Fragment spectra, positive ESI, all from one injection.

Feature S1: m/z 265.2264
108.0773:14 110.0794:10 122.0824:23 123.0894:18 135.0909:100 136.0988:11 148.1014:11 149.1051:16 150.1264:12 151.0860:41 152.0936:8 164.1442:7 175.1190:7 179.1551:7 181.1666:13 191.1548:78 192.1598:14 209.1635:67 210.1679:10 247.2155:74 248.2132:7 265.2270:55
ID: Ion C16H29N2O+, likely [M+H]+ of C16H28N2O; structure open. Confidence 0.75. RT = 6.3 min.
Annotated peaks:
- 123.0894 C7H11N2+
- 135.0909 C8H11N2+
- 149.1051 C9H13N2+
- 150.1264 C10H16N+
- 151.0860 C8H11N2O+
- 181.1666 C11H21N2+
- 209.1635 C12H21N2O+
- 247.2155 C16H27N2+
- 265.2270 C16H29N2O+ (precursor)

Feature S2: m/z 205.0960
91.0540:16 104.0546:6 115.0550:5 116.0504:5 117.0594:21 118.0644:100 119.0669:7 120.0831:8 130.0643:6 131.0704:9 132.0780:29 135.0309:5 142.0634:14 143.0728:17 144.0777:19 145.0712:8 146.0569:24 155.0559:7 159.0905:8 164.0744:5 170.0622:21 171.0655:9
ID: Ion C11H13N2O2+, likely [M+H]+ of C11H12N2O2; structure open. This scan alone may not settle the call. Confidence 0.81. RT = 1.6 min.
Possible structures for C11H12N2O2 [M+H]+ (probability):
- Tryptophan, NC(Cc1c[nH]c2ccccc12)C(=O)O (0.23)
- none of these (0.77)
Annotated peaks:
- 91.0540 C7H7+
- 118.0644 C8H8N+
- 130.0643 C9H8N+
- 142.0634 C10H8N+
- 159.0905 C10H11N2+

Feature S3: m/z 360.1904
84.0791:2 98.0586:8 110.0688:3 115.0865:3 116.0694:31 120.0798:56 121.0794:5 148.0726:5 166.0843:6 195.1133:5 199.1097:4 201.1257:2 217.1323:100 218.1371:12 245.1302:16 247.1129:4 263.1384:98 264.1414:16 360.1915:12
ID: [M+H]+ of C19H25N3O4; a weak lead is Pro-Phe-Pro, O=C(NC(Cc1ccccc1)C(=O)N1CCCC1C(=O)O)C1CCCN1 or something close to it. Likely class: Polypeptides. Confidence 0.56. RT = 3.0 min.
Possible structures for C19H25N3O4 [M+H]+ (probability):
- Pro-Phe-Pro, O=C(NC(Cc1ccccc1)C(=O)N1CCCC1C(=O)O)C1CCCN1 (0.56)
- Phe-Pro-Pro, NC(Cc1ccccc1)C(=O)N1CCCC1C(=O)N1CCCC1C(=O)O (0.08)
- none of these (0.36)
Annotated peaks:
- 98.0586 C5H8NO+
- 116.0694 C5H10NO2+
- 120.0798 C8H10N+
- 166.0843 C9H12NO2+
- 195.1133 C15H15+
- 199.1097 C14H15O+
- 217.1323 C13H17N2O+
- 360.1915 C19H26N3O4+ (precursor)

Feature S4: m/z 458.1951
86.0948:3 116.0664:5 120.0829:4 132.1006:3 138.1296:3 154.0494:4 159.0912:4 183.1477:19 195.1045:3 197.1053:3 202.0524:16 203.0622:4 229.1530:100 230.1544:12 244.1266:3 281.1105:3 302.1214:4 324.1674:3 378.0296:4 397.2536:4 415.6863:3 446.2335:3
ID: Tentative composition C20H32N3O7S+. Confidence 0.60. RT = 4.6 min.
Annotated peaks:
- 120.0829 C5H14NS+
- 154.0494 C7H8NO3+
- 159.0912 C10H11N2+
- 183.1477 C10H19N2O+
- 202.0524 C8H12NO3S+
- 229.1530 C11H21N2O3+

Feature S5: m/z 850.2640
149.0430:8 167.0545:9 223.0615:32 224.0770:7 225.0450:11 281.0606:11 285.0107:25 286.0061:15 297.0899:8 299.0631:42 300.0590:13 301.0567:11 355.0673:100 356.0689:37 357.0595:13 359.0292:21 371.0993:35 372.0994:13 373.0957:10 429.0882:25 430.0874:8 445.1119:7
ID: Reads as siloxane background ion. Confidence 0.95. RT = 6.8 min

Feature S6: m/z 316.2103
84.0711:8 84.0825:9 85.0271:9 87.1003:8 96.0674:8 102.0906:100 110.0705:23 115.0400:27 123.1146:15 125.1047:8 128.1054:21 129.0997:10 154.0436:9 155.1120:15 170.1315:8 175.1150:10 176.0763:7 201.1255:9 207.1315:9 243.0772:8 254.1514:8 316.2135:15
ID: Tentative composition C16H30NO5+. This spectrum alone may not be enough to confirm it. Confidence 0.66. RT = 2.6 min.
Annotated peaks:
- 85.0271 C4H5O2+
- 102.0906 C5H12NO+
- 123.1146 C9H15+
- 128.1054 C7H14NO+
- 201.1255 C14H17O+

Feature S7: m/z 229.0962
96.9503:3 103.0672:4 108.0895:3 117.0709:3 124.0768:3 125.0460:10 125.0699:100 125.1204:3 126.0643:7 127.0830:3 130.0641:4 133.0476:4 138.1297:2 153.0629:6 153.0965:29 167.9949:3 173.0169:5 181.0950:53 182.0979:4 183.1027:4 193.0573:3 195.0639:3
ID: Formula candidates: C13H13N2O2+, score 0.68. If C13H13N2O2+: fragment formulas: 153.0629 C7H9N2O2+, 130.0641 C9H8N+, 125.0699 C6H9N2O+. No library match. RT = 2.2 min

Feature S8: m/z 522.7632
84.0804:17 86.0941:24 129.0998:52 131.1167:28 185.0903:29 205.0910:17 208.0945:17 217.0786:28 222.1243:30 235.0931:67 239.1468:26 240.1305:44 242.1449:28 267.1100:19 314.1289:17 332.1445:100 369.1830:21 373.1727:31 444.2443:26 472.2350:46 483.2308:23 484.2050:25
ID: Small ions: 84.0804 C5H10N+. Commonly read as 84.0804 (lysine or pipecolate immonium), though other structures fit. Formula: undetermined. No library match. RT = 2.5 min

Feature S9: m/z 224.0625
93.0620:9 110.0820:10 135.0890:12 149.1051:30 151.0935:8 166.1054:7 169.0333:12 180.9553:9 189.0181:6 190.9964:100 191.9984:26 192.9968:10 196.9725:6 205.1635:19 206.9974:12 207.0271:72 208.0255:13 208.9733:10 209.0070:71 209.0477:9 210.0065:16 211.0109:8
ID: Reads as metal adduct ion. Confidence 0.54. RT = 6.0 min

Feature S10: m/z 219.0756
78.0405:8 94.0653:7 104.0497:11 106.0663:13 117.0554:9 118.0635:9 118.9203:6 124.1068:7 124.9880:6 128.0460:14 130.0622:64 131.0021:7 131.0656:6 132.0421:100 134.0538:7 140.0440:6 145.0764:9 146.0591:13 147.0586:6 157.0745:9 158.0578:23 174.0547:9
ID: Ion C11H11N2O3+, likely [M+H]+ of C11H10N2O3; structure open. Confidence 0.86. RT = 4.8 min.
Annotated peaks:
- 94.0653 C6H8N+
- 104.0497 C7H6N+
- 118.0635 C8H8N+
- 132.0421 C8H6NO+
- 146.0591 C9H8NO+
- 157.0745 C10H9N2+
- 158.0578 C10H8NO+
- 174.0547 C10H8NO2+

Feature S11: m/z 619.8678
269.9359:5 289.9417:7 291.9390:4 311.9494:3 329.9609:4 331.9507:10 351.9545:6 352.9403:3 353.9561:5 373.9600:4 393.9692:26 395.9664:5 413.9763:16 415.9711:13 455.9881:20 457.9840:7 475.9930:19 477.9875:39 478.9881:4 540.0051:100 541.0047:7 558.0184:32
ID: Reads as inorganic or metal-containing ion. Confidence 0.80. RT = 5.5 min

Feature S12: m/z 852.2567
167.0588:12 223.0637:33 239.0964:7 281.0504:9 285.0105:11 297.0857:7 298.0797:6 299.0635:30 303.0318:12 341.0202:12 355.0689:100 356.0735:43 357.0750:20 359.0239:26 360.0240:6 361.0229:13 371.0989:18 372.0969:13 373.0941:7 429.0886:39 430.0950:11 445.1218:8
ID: Reads as siloxane background ion. Confidence 0.95. RT = 6.7 min

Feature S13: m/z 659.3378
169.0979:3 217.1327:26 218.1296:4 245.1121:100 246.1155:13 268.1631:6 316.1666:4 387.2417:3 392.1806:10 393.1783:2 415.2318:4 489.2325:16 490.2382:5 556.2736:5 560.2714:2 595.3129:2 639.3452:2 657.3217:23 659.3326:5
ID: Likely CC(NC(=O)C(N)C(C)C)C(=O)N1CCCC1C(=O)NC(Cc1ccccc1)C(=O)N1CCCC1C(=O)NC(CCC(=O)O)C(=O)O or a close isomer (C32H46N6O9, [M+H]+). Likely class: Carboxylic acids and derivatives. Confidence 0.78. RT = 3.8 min.
Possible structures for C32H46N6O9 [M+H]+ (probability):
- CC(NC(=O)C(N)C(C)C)C(=O)N1CCCC1C(=O)NC(Cc1ccccc1)C(=O)N1CCCC1C(=O)NC(CCC(=O)O)C(=O)O (0.78)
- none of these (0.22)
Annotated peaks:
- 217.1327 C13H17N2O+
- 268.1631 C13H22N3O3+
- 659.3326 C32H47N6O9+ (precursor)

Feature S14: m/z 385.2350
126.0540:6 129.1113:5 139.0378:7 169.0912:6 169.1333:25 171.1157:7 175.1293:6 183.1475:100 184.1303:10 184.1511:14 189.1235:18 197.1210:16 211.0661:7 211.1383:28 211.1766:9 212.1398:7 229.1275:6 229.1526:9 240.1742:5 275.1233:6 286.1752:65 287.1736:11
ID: Small ions: 171.1157 C13H15+, 169.1333 C9H17N2O+, 129.1113 C5H13N4+. Formula: undetermined. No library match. RT = 2.2 min

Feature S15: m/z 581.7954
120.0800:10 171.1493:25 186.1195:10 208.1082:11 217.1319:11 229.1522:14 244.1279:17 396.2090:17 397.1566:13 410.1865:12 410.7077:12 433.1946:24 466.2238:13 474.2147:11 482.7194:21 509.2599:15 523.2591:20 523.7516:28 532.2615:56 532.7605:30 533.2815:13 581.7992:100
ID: Small ions: 120.0800 C8H10N+. Commonly read as 120.0800 (phenylalanine immonium), though other structures fit. Formula: undetermined. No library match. RT = 5.0 min

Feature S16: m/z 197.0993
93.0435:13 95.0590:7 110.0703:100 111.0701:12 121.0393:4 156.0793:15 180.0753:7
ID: Formula candidates: C6H14N4NaO2+, score 0.19; C11H17OS+, score 0.10. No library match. RT = 0.3 min

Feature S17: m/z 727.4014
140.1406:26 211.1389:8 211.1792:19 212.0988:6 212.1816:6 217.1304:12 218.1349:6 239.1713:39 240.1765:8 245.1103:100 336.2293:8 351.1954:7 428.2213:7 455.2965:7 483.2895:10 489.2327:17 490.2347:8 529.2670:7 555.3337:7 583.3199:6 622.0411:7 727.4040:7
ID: Small ions: 140.1406 C9H18N+. Formula: undetermined. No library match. RT = 5.2 min

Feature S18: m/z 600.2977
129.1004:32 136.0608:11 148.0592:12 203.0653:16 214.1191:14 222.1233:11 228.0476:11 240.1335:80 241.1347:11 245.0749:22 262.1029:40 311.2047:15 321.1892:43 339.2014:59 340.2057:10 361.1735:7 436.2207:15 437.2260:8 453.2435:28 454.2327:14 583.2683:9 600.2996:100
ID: Mass differences fit NH3 to 583.2683, C6H10O4 to 454.2327. Formula candidates: C24H46N3O14+, score 0.24. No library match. RT = 0.7 min

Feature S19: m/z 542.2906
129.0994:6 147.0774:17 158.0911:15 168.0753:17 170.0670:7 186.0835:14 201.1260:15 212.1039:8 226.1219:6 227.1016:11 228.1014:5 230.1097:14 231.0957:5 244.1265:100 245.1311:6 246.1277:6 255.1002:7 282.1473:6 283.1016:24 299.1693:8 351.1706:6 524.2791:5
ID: Ion C23H40N7O8+, likely [M+H]+ of C23H39N7O8; structure open. This scan alone may not settle the call. Confidence 0.90. RT = 2.0 min.
Possible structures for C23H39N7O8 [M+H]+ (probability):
- CC(C)CC(NC(=O)CNC(=O)C(N)CCC(N)=O)C(=O)N1CCCC1C(=O)NC(CCC(N)=O)C(=O)O (in silico) (0.08)
- CCC(C)C(NC(=O)CNC(=O)C(N)CCC(N)=O)C(=O)N1CCCC1C(=O)NC(CCC(N)=O)C(=O)O (in silico) (0.03)
- none of these (0.89)
Annotated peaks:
- 158.0911 C6H12N3O2+
- 168.0753 C7H10N3O2+
- 201.1260 C14H17O+
- 212.1039 C14H14NO+
- 246.1277 C7H16N7O3+
- 283.1016 C11H15N4O5+
- 351.1706 C14H27N2O8+
- 524.2791 C23H38N7O7+

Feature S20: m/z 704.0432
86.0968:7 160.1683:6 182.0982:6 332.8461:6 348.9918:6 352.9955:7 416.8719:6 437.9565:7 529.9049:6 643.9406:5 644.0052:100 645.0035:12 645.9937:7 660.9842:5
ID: Small ions: 160.1683 C9H22NO+, 86.0968 C5H12N+. Formula: undetermined. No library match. RT = 7.8 min

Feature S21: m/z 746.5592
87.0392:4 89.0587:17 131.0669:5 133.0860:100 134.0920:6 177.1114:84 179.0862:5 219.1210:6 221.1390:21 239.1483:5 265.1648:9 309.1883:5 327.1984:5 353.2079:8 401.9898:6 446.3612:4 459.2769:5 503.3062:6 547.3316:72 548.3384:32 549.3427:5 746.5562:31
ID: Tentative composition C37H80NO13+. Likely class: Organooxygen compounds. Confidence 0.75. RT = 6.5 min.
Annotated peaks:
- 89.0587 C4H9O2+
- 177.1114 C8H17O4+
- 219.1210 C10H19O5+
- 239.1483 C10H23O6+
- 309.1883 C14H29O7+
- 327.1984 C14H31O8+
- 353.2079 C23H29O3+
- 459.2769 C20H43O11+
- 547.3316 C24H51O13+
- 746.5562 C37H80NO13+ (precursor)

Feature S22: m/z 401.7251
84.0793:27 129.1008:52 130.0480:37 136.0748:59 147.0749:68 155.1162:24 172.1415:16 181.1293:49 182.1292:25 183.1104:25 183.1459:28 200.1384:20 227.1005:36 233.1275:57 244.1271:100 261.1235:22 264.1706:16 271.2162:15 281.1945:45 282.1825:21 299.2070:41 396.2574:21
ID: Small ions: 172.1415 C8H18N3O+, 84.0793 C5H10N+. Commonly read as 84.0793 (lysine or pipecolate immonium), though other structures fit. Formula: undetermined. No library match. RT = 2.6 min

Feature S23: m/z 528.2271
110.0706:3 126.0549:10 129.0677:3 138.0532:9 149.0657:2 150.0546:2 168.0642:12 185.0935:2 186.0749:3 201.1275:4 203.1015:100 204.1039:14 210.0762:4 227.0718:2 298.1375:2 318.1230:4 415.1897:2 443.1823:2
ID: Tentative composition C22H34N5O10+. This scan alone may not settle the call. Confidence 0.69. RT = 2.4 min.
Annotated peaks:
- 126.0549 C6H8NO2+
- 138.0532 C7H8NO2+
- 168.0642 C8H10NO3+
- 203.1015 C8H15N2O4+

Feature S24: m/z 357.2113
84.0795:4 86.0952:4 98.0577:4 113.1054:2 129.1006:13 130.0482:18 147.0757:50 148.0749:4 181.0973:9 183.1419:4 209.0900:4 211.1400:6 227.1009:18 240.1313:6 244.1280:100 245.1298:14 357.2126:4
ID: [M+H]+ of C16H28N4O5; a weak lead is Ile-Pro-Gln, CCC(C)C(N)C(=O)N1CCCC1C(=O)NC(CCC(N)=O)C(=O)O or something close to it. Confidence 0.52. RT = 0.7 min.
Possible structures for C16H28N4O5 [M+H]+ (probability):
- Ile-Pro-Gln, CCC(C)C(N)C(=O)N1CCCC1C(=O)NC(CCC(N)=O)C(=O)O (0.38)
- Leu-Pro-Gln, CC(C)CC(N)C(=O)N1CCCC1C(=O)NC(CCC(N)=O)C(=O)O (0.20)
- none of these (0.42)
Annotated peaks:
- 129.1006 C6H13N2O+
- 130.0482 C5H8NO3+
- 147.0757 C5H11N2O3+
- 227.1009 C10H15N2O4+
- 240.1313 C11H18N3O3+
- 357.2126 C16H29N4O5+ (precursor)

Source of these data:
Species: Staphylococcus aureus
Mass spectrometer: impact
Sample: method: positive polarity, MS2; time: 5.25 h; strain: D712; medium: RPMI + 10% LB
Project: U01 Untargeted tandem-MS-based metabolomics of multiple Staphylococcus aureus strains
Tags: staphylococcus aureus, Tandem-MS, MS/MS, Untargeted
